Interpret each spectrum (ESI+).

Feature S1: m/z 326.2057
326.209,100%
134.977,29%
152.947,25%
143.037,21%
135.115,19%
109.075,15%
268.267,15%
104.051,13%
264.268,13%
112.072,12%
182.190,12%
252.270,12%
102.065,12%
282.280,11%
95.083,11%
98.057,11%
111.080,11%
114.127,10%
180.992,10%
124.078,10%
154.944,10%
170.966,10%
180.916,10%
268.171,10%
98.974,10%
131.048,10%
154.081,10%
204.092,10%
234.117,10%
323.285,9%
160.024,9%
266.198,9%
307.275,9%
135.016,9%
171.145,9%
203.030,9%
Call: The ion is C19H29NNaO2+. Another ion of the same compound would help confirm this. tR 9.3 min.

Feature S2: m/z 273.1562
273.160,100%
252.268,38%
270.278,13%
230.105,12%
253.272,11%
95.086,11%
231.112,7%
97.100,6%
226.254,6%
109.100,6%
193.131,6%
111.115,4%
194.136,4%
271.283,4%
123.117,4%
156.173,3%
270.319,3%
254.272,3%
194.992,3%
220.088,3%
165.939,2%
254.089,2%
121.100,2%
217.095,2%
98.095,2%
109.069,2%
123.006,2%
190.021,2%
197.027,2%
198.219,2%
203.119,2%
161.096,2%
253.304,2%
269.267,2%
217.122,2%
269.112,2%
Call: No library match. Formula: undetermined. By mass alone: 123.117 C9H15+, 111.115 C8H15+, 98.095 C6H12N+, 97.100 C7H13+, 95.086 C7H11+. tR 9.3 min.

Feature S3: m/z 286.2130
131.085,100% (C10H11+ (C9H17NO lost))
117.070,79% (C9H9+ (C10H19NO lost))
95.085,39% (C7H11+ (C12H17NO lost))
244.206,39% (C17H26N+ (C2H2O lost))
135.118,23% (C10H15+ (C9H13NO lost))
121.100,21% (C9H13+ (C10H15NO lost))
145.100,19% (C11H13+ (C8H15NO lost))
129.070,19% (C10H9+ (C9H19NO lost))
109.101,16% (C8H13+ (C11H15NO lost))
143.084,14% (C11H11+ (C8H17NO lost))
286.216,14% (C19H28NO+ (precursor))
171.117,13% (C13H15+ (C6H13NO lost))
132.090,13%
105.070,12% (C8H9+ (C11H19NO lost))
115.052,11% (C9H7+ (C10H21NO lost))
157.101,11% (C12H13+ (C7H15NO lost))
238.254,11%
221.090,10%
192.094,10%
205.196,9% (C15H25+ (C4H3NO lost))
129.100,7%
97.098,7%
136.971,7%
193.094,7%
149.135,6%
107.087,6% (C8H11+ (C11H17NO lost))
128.061,6%
224.239,6%
123.118,5%
226.217,5%
245.210,5%
106.076,5%
167.046,5%
103.052,5% (C8H7+ (C11H21NO lost))
191.087,5%
95.062,5%
Call: Ion formula probably C19H28NO+. Estimated probability 0.58. tR 9.3 min.

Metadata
Sample origin: Photorhabdus or Xenorhabdus
MS platform: impact
Preparation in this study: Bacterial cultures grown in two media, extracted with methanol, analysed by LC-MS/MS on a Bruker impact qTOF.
Sample: material: bacterial culture extract; extract: methanol; method: Bruker impact qTOF LC-MS/MS
Data set: PhotoXeno Thai screen
